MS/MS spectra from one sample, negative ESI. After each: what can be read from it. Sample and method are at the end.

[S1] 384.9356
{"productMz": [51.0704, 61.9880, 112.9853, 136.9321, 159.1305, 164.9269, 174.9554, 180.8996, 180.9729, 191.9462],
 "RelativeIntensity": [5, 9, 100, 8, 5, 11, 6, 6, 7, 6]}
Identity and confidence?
Reads as inorganic or metal-containing ion. Retention time: 12.2 min. Collision energy 35.

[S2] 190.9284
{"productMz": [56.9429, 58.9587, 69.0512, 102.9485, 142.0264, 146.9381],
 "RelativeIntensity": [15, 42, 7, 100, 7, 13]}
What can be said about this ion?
Reads as inorganic or metal-containing ion. Retention time: 12.3 min. Collision energy 35.

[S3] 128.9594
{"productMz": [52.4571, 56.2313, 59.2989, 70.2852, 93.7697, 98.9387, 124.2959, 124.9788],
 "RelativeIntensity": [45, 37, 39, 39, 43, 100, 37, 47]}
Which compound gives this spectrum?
Reads as inorganic or metal-containing ion. This scan alone may not settle the call. Retention time: 12.4 min. Collision energy 35.

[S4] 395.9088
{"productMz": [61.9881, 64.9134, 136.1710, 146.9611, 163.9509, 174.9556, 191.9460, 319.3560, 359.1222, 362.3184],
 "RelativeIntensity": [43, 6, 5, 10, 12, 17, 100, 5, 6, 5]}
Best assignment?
Reads as inorganic or metal-containing ion. Retention time: 12.2 min. Collision energy 35.

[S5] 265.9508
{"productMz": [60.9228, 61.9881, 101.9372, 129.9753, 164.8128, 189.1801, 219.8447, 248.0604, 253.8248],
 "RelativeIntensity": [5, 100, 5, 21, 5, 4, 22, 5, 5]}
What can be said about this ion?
Likely salt cluster ion: C3H3NO9Na3-. Retention time: 12.4 min. Collision energy 35.

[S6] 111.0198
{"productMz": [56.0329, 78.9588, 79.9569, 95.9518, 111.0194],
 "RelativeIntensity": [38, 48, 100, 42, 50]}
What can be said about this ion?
Reads as inorganic or metal-containing ion. Retention time: 12.2 min. Collision energy 35.

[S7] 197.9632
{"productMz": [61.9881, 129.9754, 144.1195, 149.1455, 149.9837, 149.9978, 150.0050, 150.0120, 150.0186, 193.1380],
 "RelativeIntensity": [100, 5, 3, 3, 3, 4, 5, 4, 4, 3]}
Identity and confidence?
Candidate ion formulas, none certain: C3H5NO5PS- (37% of fragment height). Retention time: 12.3 min. Collision energy 35.

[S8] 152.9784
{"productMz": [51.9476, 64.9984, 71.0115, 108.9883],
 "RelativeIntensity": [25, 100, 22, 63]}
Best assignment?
Reads as inorganic or metal-containing ion. This scan alone may not settle the call. Retention time: 12.6 min. Collision energy 35.

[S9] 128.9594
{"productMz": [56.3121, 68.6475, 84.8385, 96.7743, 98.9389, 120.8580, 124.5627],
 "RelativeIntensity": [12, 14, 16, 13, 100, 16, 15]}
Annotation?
Reads as inorganic or metal-containing ion. This scan alone may not settle the call. Retention time: 12.2 min. Collision energy 35.

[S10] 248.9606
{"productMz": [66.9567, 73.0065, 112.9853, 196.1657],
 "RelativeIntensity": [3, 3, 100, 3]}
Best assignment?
Reads as inorganic or metal-containing ion. Retention time: 12.2 min. Collision energy 35.

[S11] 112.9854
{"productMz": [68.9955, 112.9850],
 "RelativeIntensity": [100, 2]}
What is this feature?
[M-H]- of C2HF3O2, probably Trifluoroacetic acid, O=C(O)C(F)(F)F. Class: Carboxylic acids and derivatives. This scan alone may not settle the call. Retention time: 12.2 min. Collision energy 35.
Structure candidates for C2HF3O2 [M-H]-, most likely first: 77% Trifluoroacetic acid, O=C(O)C(F)(F)F | 23% something else
Peaks: 112.9850 = C2F3O2- (precursor) | 68.9955 = CF3-

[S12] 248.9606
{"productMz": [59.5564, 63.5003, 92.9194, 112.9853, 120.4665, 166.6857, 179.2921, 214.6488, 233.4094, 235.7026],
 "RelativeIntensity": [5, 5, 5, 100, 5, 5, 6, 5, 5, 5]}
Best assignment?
Reads as inorganic or metal-containing ion. This scan alone may not settle the call. Retention time: 12.6 min. Collision energy 35.

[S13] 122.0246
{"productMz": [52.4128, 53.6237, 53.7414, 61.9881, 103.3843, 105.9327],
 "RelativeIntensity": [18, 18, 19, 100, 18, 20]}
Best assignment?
Composition C6H4NO2-; not identified further. This scan alone may not settle the call. Some main peaks are unassigned, so the spectrum may be mixed. Retention time: 12.4 min. Collision energy 35.

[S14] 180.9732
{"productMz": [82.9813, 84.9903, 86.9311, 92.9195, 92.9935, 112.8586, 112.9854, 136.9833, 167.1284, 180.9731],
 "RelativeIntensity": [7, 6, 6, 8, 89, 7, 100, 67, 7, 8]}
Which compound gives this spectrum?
Reads as inorganic or metal-containing ion. Retention time: 12.5 min. Collision energy 35.

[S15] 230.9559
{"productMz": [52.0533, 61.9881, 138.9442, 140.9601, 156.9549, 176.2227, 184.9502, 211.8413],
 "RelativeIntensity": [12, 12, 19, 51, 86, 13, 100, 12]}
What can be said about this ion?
Reads as inorganic or metal-containing ion. This scan alone may not settle the call. Retention time: 12.5 min. Collision energy 35.

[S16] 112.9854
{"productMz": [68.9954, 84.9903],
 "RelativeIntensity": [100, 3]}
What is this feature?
[M-H]- of C2HF3O2, probably Trifluoroacetic acid, O=C(O)C(F)(F)F. Retention time: 12.6 min. Collision energy 35.
Structure candidates for C2HF3O2 [M-H]-, most likely first: 81% Trifluoroacetic acid, O=C(O)C(F)(F)F | 19% something else
Peaks: 68.9954 = CF3-

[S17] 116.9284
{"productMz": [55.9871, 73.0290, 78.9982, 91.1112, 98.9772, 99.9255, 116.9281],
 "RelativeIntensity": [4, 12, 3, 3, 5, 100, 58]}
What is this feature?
Reads as inorganic or metal-containing ion. Retention time: 12.5 min. Collision energy 35.

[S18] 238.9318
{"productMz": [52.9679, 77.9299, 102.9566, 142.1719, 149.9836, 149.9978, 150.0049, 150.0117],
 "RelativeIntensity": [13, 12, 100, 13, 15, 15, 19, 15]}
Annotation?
Reads as inorganic or metal-containing ion. Retention time: 12.2 min. Collision energy 35.

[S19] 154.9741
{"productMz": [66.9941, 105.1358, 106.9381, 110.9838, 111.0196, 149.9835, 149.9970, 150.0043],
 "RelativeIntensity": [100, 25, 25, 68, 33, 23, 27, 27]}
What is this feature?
Mass differences fit CO2 to 110.9838. Retention time: 12.5 min. Collision energy 35.

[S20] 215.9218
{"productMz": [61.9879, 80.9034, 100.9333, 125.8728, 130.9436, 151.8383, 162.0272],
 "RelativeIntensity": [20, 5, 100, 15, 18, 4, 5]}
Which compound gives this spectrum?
Reads as inorganic or metal-containing ion. Retention time: 12.1 min. Collision energy 35.

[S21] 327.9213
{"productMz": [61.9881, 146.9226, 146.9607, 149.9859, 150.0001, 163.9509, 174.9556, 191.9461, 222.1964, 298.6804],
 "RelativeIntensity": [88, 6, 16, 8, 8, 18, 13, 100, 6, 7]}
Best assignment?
Reads as inorganic or metal-containing ion. Retention time: 12.1 min. Collision energy 35.

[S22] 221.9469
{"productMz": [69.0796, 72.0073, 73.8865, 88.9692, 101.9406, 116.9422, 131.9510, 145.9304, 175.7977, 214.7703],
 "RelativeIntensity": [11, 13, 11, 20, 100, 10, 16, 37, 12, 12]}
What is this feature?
Reads as metal adduct ion. Retention time: 12.4 min. Collision energy 35.

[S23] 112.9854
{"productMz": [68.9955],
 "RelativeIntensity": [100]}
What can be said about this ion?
[M-H]- of C2HF3O2, probably Trifluoroacetic acid, O=C(O)C(F)(F)F. Retention time: 12.1 min. Collision energy 35.
Structure candidates for C2HF3O2 [M-H]-, most likely first: 81% Trifluoroacetic acid, O=C(O)C(F)(F)F | 19% something else
Peaks: 68.9955 = CF3-

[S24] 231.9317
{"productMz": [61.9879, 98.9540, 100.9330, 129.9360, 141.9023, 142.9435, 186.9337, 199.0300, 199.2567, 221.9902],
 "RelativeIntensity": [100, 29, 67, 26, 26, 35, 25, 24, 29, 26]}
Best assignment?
Reads as inorganic or metal-containing ion. Retention time: 12.2 min. Collision energy 35.

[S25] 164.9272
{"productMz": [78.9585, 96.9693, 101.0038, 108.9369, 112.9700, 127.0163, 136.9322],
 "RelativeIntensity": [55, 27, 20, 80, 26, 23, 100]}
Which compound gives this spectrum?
Reads as inorganic or metal-containing ion. Retention time: 12.3 min. Collision energy 35.

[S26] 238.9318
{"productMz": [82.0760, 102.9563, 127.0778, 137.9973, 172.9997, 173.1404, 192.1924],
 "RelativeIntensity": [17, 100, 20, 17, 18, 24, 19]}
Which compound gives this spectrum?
Reads as inorganic or metal-containing ion. This scan alone may not settle the call. Retention time: 12.5 min. Collision energy 35.

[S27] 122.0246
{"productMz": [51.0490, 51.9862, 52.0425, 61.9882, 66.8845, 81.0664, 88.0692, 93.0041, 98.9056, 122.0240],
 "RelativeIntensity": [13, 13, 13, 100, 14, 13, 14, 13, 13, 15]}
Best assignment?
Ion formula probably C6H4NO2-. This scan alone may not settle the call. Some main peaks are unassigned, so the spectrum may be mixed. Retention time: 12.3 min. Collision energy 35.

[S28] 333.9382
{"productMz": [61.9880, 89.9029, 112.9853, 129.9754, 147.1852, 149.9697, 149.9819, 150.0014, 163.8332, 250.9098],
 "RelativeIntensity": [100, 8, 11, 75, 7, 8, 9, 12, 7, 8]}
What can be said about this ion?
Likely salt cluster ion: C4NO7F6Na2-. Retention time: 12.5 min. Collision energy 35.

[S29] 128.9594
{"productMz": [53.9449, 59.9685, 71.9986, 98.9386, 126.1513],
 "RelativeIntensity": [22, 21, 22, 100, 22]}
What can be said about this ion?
Reads as inorganic or metal-containing ion. Retention time: 12.2 min. Collision energy 35.

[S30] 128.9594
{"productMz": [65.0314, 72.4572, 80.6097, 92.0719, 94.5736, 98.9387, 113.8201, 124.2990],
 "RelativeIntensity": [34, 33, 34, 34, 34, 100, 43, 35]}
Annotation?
Reads as inorganic or metal-containing ion. This scan alone may not settle the call. Retention time: 12.3 min. Collision energy 35.

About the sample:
Organism or sample type: Vibrio cholerae
Instrument: Thermo Fusion Orbitrap
Material: bacterial cells
Strain: N16961 background
Method: rp neg
Sample: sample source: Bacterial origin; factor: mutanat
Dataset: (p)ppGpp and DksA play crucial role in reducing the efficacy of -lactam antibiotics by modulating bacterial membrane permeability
